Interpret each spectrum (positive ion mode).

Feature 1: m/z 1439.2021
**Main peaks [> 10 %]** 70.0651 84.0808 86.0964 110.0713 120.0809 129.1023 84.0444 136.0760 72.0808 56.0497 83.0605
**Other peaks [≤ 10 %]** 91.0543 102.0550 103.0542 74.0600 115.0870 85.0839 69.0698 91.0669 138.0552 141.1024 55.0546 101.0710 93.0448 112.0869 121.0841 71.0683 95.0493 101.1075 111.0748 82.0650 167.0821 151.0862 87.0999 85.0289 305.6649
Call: Fragments with one fitting formula: 141.1024 C7H13N2O+, 138.0552 C7H8NO2+, 136.0760 C8H10NO+, 129.1023 C6H13N2O+, 120.0809 C8H10N+, 115.0870 C5H11N2O+, 110.0713 C5H8N3+, 103.0542 C8H7+, 102.0550 C4H8NO2+, 91.0543 C7H7+, 86.0964 C5H12N+, 84.0808 C5H10N+, 84.0444 C4H6NO+, 83.0605 C4H7N2+, 74.0600 C3H8NO+, 72.0808 C4H10N+, 70.0651 C4H8N+, 69.0698 C5H9+, 56.0497 C3H6N+, 55.0546 C4H7+. Commonly read as 136.0760 (tyrosine immonium), 120.0809 (phenylalanine immonium), 110.0713 (histidine immonium), though other structures fit. Observed at 5.3 min.

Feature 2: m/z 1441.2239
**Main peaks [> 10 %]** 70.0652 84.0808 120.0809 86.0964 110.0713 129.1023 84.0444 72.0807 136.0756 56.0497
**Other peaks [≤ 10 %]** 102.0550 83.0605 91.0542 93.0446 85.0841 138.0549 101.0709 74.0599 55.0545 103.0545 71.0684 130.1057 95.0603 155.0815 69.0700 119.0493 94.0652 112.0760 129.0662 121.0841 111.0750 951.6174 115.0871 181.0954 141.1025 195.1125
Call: Fragments with one fitting formula: 138.0549 C7H8NO2+, 136.0756 C8H10NO+, 129.1023 C6H13N2O+, 120.0809 C8H10N+, 110.0713 C5H8N3+, 102.0550 C4H8NO2+, 101.0709 C4H9N2O+, 93.0446 C5H5N2+, 91.0542 C7H7+, 86.0964 C5H12N+, 84.0808 C5H10N+, 84.0444 C4H6NO+, 83.0605 C4H7N2+, 74.0599 C3H8NO+, 72.0807 C4H10N+, 70.0652 C4H8N+, 56.0497 C3H6N+, 55.0545 C4H7+. Commonly read as 136.0756 (tyrosine immonium), 120.0809 (phenylalanine immonium), 110.0713 (histidine immonium), though other structures fit. Observed at 5.3 min.

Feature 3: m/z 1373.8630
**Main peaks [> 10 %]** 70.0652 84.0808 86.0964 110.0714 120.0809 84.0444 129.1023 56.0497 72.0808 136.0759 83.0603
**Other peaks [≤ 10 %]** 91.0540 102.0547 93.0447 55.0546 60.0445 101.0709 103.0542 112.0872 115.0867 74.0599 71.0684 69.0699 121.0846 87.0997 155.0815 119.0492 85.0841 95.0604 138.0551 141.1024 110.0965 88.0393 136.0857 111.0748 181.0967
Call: Fragments with one fitting formula: 136.0759 C8H10NO+, 129.1023 C6H13N2O+, 120.0809 C8H10N+, 110.0714 C5H8N3+, 103.0542 C8H7+, 102.0547 C4H8NO2+, 101.0709 C4H9N2O+, 93.0447 C5H5N2+, 91.0540 C7H7+, 86.0964 C5H12N+, 84.0808 C5H10N+, 84.0444 C4H6NO+, 83.0603 C4H7N2+, 72.0808 C4H10N+, 70.0652 C4H8N+, 60.0445 C2H6NO+, 56.0497 C3H6N+, 55.0546 C4H7+. Commonly read as 136.0759 (tyrosine immonium), 120.0809 (phenylalanine immonium), 110.0714 (histidine immonium), though other structures fit. Observed at 5.3 min.

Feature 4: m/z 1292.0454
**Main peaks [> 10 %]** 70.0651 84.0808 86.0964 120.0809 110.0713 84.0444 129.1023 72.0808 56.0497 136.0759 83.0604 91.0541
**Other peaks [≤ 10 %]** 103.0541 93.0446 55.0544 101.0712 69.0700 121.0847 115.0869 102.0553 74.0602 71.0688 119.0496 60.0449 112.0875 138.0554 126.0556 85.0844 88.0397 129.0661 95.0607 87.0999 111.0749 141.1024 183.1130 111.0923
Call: Fragments with one fitting formula: 136.0759 C8H10NO+, 129.1023 C6H13N2O+, 120.0809 C8H10N+, 110.0713 C5H8N3+, 103.0541 C8H7+, 101.0712 C4H9N2O+, 93.0446 C5H5N2+, 91.0541 C7H7+, 86.0964 C5H12N+, 84.0808 C5H10N+, 84.0444 C4H6NO+, 83.0604 C4H7N2+, 72.0808 C4H10N+, 70.0651 C4H8N+, 69.0700 C5H9+, 56.0497 C3H6N+, 55.0544 C4H7+. Commonly read as 136.0759 (tyrosine immonium), 120.0809 (phenylalanine immonium), 110.0713 (histidine immonium), though other structures fit. Observed at 5.3 min.

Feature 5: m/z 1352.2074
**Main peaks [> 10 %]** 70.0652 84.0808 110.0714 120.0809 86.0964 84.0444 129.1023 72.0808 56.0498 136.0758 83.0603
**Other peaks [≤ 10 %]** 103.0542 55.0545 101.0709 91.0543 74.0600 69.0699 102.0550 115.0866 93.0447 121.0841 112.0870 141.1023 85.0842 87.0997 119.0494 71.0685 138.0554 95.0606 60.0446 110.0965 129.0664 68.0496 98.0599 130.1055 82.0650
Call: Fragments with one fitting formula: 136.0758 C8H10NO+, 129.1023 C6H13N2O+, 120.0809 C8H10N+, 110.0714 C5H8N3+, 103.0542 C8H7+, 101.0709 C4H9N2O+, 91.0543 C7H7+, 86.0964 C5H12N+, 84.0808 C5H10N+, 84.0444 C4H6NO+, 83.0603 C4H7N2+, 74.0600 C3H8NO+, 72.0808 C4H10N+, 70.0652 C4H8N+, 69.0699 C5H9+, 56.0498 C3H6N+, 55.0545 C4H7+. Commonly read as 120.0809 (phenylalanine immonium), 110.0714 (histidine immonium), 86.0964 (leucine or isoleucine immonium), though other structures fit. Observed at 5.3 min.

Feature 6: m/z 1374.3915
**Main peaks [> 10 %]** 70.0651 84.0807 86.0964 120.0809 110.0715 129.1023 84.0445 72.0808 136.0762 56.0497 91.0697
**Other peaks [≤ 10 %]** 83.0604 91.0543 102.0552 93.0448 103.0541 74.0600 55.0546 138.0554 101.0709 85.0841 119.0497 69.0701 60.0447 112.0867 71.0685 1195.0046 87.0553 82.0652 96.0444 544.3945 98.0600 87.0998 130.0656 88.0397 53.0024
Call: Fragments with one fitting formula: 138.0554 C7H8NO2+, 136.0762 C8H10NO+, 129.1023 C6H13N2O+, 120.0809 C8H10N+, 110.0715 C5H8N3+, 103.0541 C8H7+, 102.0552 C4H8NO2+, 101.0709 C4H9N2O+, 93.0448 C5H5N2+, 91.0543 C7H7+, 86.0964 C5H12N+, 84.0807 C5H10N+, 84.0445 C4H6NO+, 83.0604 C4H7N2+, 74.0600 C3H8NO+, 72.0808 C4H10N+, 70.0651 C4H8N+, 56.0497 C3H6N+, 55.0546 C4H7+. Commonly read as 136.0762 (tyrosine immonium), 120.0809 (phenylalanine immonium), 110.0715 (histidine immonium), though other structures fit. Observed at 5.3 min.

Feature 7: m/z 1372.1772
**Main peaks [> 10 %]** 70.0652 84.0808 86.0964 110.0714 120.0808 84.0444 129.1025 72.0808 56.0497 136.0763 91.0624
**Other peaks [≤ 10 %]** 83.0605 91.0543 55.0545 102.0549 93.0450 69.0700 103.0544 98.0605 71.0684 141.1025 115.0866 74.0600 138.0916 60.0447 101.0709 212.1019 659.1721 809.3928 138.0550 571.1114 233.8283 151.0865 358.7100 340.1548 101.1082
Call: Fragments with one fitting formula: 136.0763 C8H10NO+, 129.1025 C6H13N2O+, 120.0808 C8H10N+, 110.0714 C5H8N3+, 103.0544 C8H7+, 102.0549 C4H8NO2+, 93.0450 C5H5N2+, 91.0543 C7H7+, 86.0964 C5H12N+, 84.0808 C5H10N+, 84.0444 C4H6NO+, 83.0605 C4H7N2+, 72.0808 C4H10N+, 70.0652 C4H8N+, 69.0700 C5H9+, 56.0497 C3H6N+, 55.0545 C4H7+. Commonly read as 120.0808 (phenylalanine immonium), 110.0714 (histidine immonium), 86.0964 (leucine or isoleucine immonium), though other structures fit. Observed at 5.3 min.

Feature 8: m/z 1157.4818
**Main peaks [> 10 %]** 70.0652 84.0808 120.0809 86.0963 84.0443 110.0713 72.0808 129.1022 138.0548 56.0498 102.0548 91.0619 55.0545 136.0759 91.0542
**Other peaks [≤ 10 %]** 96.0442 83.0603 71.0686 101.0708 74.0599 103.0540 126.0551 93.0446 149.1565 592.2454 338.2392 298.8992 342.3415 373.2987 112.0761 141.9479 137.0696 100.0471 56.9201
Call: Fragments with one fitting formula: 138.0548 C7H8NO2+, 136.0759 C8H10NO+, 129.1022 C6H13N2O+, 126.0551 C6H8NO2+, 120.0809 C8H10N+, 110.0713 C5H8N3+, 103.0540 C8H7+, 102.0548 C4H8NO2+, 101.0708 C4H9N2O+, 96.0442 C5H6NO+, 93.0446 C5H5N2+, 91.0542 C7H7+, 86.0963 C5H12N+, 84.0808 C5H10N+, 84.0443 C4H6NO+, 83.0603 C4H7N2+, 74.0599 C3H8NO+, 72.0808 C4H10N+, 70.0652 C4H8N+, 56.0498 C3H6N+, 55.0545 C4H7+. Commonly read as 120.0809 (phenylalanine immonium), 110.0713 (histidine immonium), 86.0963 (leucine or isoleucine immonium), though other structures fit. Observed at 5.3 min.

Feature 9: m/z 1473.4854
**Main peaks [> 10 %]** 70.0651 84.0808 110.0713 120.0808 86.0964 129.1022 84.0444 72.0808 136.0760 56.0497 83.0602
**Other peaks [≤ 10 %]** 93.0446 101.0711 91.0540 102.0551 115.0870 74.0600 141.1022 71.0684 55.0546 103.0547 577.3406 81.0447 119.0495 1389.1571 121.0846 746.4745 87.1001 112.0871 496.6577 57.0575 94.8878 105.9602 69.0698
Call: Fragments with one fitting formula: 141.1022 C7H13N2O+, 136.0760 C8H10NO+, 129.1022 C6H13N2O+, 120.0808 C8H10N+, 115.0870 C5H11N2O+, 110.0713 C5H8N3+, 102.0551 C4H8NO2+, 101.0711 C4H9N2O+, 93.0446 C5H5N2+, 91.0540 C7H7+, 86.0964 C5H12N+, 84.0808 C5H10N+, 84.0444 C4H6NO+, 83.0602 C4H7N2+, 74.0600 C3H8NO+, 72.0808 C4H10N+, 70.0651 C4H8N+, 56.0497 C3H6N+, 55.0546 C4H7+. Commonly read as 136.0760 (tyrosine immonium), 120.0808 (phenylalanine immonium), 110.0713 (histidine immonium), though other structures fit. Observed at 5.3 min.

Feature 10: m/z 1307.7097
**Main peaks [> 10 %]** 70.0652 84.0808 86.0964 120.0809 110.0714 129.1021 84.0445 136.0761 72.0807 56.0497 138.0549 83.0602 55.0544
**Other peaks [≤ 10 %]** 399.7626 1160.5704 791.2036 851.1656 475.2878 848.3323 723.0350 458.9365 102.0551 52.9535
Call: Fragments with one fitting formula: 138.0549 C7H8NO2+, 136.0761 C8H10NO+, 129.1021 C6H13N2O+, 120.0809 C8H10N+, 110.0714 C5H8N3+, 102.0551 C4H8NO2+, 86.0964 C5H12N+, 84.0808 C5H10N+, 84.0445 C4H6NO+, 83.0602 C4H7N2+, 72.0807 C4H10N+, 70.0652 C4H8N+, 56.0497 C3H6N+, 55.0544 C4H7+. Commonly read as 136.0761 (tyrosine immonium), 120.0809 (phenylalanine immonium), 110.0714 (histidine immonium), though other structures fit. Observed at 5.4 min.

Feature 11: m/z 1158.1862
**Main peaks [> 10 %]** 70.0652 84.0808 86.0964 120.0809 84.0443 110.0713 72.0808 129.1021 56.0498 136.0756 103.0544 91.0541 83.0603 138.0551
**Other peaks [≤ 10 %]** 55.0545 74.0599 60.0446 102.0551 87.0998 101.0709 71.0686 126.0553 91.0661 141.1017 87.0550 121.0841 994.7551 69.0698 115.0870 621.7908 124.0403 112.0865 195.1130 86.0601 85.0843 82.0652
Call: Fragments with one fitting formula: 138.0551 C7H8NO2+, 136.0756 C8H10NO+, 129.1021 C6H13N2O+, 126.0553 C6H8NO2+, 120.0809 C8H10N+, 110.0713 C5H8N3+, 103.0544 C8H7+, 102.0551 C4H8NO2+, 101.0709 C4H9N2O+, 91.0541 C7H7+, 86.0964 C5H12N+, 84.0808 C5H10N+, 84.0443 C4H6NO+, 83.0603 C4H7N2+, 74.0599 C3H8NO+, 72.0808 C4H10N+, 70.0652 C4H8N+, 60.0446 C2H6NO+, 56.0498 C3H6N+, 55.0545 C4H7+. Commonly read as 136.0756 (tyrosine immonium), 120.0809 (phenylalanine immonium), 110.0713 (histidine immonium), though other structures fit. Observed at 5.4 min.

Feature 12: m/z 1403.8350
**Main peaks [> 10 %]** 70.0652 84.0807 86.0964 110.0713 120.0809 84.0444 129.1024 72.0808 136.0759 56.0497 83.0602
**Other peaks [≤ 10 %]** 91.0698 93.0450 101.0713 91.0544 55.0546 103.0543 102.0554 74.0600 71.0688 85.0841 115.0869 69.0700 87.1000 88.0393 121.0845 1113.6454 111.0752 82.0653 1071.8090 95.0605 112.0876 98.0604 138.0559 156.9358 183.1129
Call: Fragments with one fitting formula: 136.0759 C8H10NO+, 129.1024 C6H13N2O+, 120.0809 C8H10N+, 110.0713 C5H8N3+, 103.0543 C8H7+, 102.0554 C4H8NO2+, 101.0713 C4H9N2O+, 93.0450 C5H5N2+, 91.0544 C7H7+, 86.0964 C5H12N+, 84.0807 C5H10N+, 84.0444 C4H6NO+, 83.0602 C4H7N2+, 74.0600 C3H8NO+, 72.0808 C4H10N+, 70.0652 C4H8N+, 56.0497 C3H6N+, 55.0546 C4H7+. Commonly read as 136.0759 (tyrosine immonium), 120.0809 (phenylalanine immonium), 110.0713 (histidine immonium), though other structures fit. Observed at 5.4 min.

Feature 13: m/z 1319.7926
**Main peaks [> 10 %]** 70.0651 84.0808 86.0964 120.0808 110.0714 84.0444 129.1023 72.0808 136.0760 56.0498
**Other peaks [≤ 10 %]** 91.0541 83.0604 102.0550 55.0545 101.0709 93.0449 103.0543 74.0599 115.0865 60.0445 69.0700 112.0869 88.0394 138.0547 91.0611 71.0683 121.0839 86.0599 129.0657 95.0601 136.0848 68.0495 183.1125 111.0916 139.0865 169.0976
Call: Fragments with one fitting formula: 136.0760 C8H10NO+, 129.1023 C6H13N2O+, 120.0808 C8H10N+, 110.0714 C5H8N3+, 102.0550 C4H8NO2+, 101.0709 C4H9N2O+, 93.0449 C5H5N2+, 91.0541 C7H7+, 86.0964 C5H12N+, 84.0808 C5H10N+, 84.0444 C4H6NO+, 83.0604 C4H7N2+, 72.0808 C4H10N+, 70.0651 C4H8N+, 56.0498 C3H6N+, 55.0545 C4H7+. Commonly read as 120.0808 (phenylalanine immonium), 110.0714 (histidine immonium), 86.0964 (leucine or isoleucine immonium), though other structures fit. Observed at 5.4 min.

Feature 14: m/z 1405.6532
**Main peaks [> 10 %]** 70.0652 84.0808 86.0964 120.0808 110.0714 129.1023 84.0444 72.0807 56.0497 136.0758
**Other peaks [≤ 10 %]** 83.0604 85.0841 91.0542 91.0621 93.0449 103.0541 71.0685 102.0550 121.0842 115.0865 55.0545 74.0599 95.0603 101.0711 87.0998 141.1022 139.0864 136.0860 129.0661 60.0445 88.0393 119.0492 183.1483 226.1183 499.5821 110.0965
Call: Fragments with one fitting formula: 136.0758 C8H10NO+, 129.1023 C6H13N2O+, 120.0808 C8H10N+, 110.0714 C5H8N3+, 103.0541 C8H7+, 102.0550 C4H8NO2+, 93.0449 C5H5N2+, 91.0542 C7H7+, 86.0964 C5H12N+, 84.0808 C5H10N+, 84.0444 C4H6NO+, 83.0604 C4H7N2+, 72.0807 C4H10N+, 70.0652 C4H8N+, 56.0497 C3H6N+. Commonly read as 120.0808 (phenylalanine immonium), 110.0714 (histidine immonium), 86.0964 (leucine or isoleucine immonium), though other structures fit. Observed at 5.4 min.

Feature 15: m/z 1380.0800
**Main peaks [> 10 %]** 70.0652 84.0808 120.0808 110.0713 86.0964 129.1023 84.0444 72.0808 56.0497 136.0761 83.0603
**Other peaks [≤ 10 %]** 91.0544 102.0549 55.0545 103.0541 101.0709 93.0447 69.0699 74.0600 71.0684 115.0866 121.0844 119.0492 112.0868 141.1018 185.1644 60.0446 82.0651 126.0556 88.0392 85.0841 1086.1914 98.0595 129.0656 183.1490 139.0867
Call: Fragments with one fitting formula: 136.0761 C8H10NO+, 129.1023 C6H13N2O+, 120.0808 C8H10N+, 110.0713 C5H8N3+, 103.0541 C8H7+, 102.0549 C4H8NO2+, 101.0709 C4H9N2O+, 91.0544 C7H7+, 86.0964 C5H12N+, 84.0808 C5H10N+, 84.0444 C4H6NO+, 83.0603 C4H7N2+, 72.0808 C4H10N+, 70.0652 C4H8N+, 56.0497 C3H6N+, 55.0545 C4H7+. Commonly read as 136.0761 (tyrosine immonium), 120.0808 (phenylalanine immonium), 110.0713 (histidine immonium), though other structures fit. Observed at 5.4 min.

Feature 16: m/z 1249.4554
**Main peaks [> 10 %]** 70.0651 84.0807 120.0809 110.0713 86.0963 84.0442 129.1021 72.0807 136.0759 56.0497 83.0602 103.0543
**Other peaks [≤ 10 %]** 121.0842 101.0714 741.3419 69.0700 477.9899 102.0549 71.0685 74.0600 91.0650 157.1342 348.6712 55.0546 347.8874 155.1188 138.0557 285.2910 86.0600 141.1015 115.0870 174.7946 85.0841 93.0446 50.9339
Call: Fragments with one fitting formula: 136.0759 C8H10NO+, 129.1021 C6H13N2O+, 120.0809 C8H10N+, 110.0713 C5H8N3+, 103.0543 C8H7+, 102.0549 C4H8NO2+, 101.0714 C4H9N2O+, 86.0963 C5H12N+, 84.0807 C5H10N+, 84.0442 C4H6NO+, 83.0602 C4H7N2+, 74.0600 C3H8NO+, 72.0807 C4H10N+, 70.0651 C4H8N+, 69.0700 C5H9+, 56.0497 C3H6N+. Commonly read as 136.0759 (tyrosine immonium), 120.0809 (phenylalanine immonium), 110.0713 (histidine immonium), though other structures fit. Observed at 5.4 min.

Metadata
Species: Mus musculus
MS platform: Q Exactive
Material: blood serum
Extract: 70% methanol
Data set: BAAT knockout mouse metabolome
Tags: Mouse, bile acid, BAAT
